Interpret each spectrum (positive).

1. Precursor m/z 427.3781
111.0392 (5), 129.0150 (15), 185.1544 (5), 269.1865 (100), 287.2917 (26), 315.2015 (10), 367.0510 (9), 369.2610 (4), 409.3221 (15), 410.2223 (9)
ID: The ion is C26H51O4+. A better scan would help confirm this. Some main peaks are unassigned, so the spectrum may be mixed. Retention 4860 s.

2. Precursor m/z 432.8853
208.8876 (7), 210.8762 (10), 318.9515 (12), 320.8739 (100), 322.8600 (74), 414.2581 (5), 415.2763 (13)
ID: Reads as inorganic or metal-containing ion. A better scan would help confirm this. Confidence 0.75. Retention 4864 s.

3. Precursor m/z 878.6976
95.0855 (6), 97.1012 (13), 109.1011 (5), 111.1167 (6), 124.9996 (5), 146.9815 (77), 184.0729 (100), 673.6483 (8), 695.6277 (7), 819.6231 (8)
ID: By mass alone: 111.1167 C8H15+, 97.1012 C7H13+, 95.0855 C7H11+. Retention 4867 s.

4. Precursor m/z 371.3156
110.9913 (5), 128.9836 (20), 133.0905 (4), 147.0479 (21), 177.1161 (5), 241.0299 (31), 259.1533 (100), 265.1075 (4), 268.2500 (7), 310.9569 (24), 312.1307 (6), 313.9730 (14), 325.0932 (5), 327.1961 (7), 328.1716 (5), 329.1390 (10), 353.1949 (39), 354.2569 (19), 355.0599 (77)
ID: The ion is C22H43O4+. A better scan would help confirm this. Some main peaks are unassigned, so the spectrum may be mixed. Retention 4869 s.

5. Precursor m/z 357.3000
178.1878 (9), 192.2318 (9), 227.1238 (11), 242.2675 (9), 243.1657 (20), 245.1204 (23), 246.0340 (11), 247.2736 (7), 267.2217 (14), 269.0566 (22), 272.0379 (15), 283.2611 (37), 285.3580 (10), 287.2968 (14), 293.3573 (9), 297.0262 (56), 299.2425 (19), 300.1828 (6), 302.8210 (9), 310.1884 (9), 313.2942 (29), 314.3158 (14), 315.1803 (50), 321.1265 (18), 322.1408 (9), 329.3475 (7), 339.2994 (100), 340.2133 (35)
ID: Ion formula probably C21H41O4+. A better scan would help confirm this. Retention 4876 s.

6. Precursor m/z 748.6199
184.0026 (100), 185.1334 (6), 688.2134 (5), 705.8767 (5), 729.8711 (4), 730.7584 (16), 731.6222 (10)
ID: Ion formula probably C42H87NO7P+. Retention 4884 s.

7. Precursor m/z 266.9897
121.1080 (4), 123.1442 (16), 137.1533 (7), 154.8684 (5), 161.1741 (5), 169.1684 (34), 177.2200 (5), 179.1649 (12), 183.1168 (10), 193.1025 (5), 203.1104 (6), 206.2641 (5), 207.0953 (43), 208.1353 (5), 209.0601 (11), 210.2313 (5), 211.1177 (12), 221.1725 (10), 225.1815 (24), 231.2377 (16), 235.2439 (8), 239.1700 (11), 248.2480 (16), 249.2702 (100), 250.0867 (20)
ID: Reads as inorganic or metal-containing ion. A better scan would help confirm this. Confidence 0.78. Retention 4886 s.

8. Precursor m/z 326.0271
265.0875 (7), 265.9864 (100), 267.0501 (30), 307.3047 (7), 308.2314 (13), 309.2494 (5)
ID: Reads as inorganic or metal-containing ion. A better scan would help confirm this. Confidence 0.78. Retention 4887 s.

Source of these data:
Source: Homo sapiens
Mass spectrometer: LTQ Orbitrap Velos
Method: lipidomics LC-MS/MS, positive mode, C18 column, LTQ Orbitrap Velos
Time: 36 h
Strain: Calu-3
Material: cultured lung cells, lipid extract
Treatment: pandemic H1N1 influenza virus (Cal04)
Extract: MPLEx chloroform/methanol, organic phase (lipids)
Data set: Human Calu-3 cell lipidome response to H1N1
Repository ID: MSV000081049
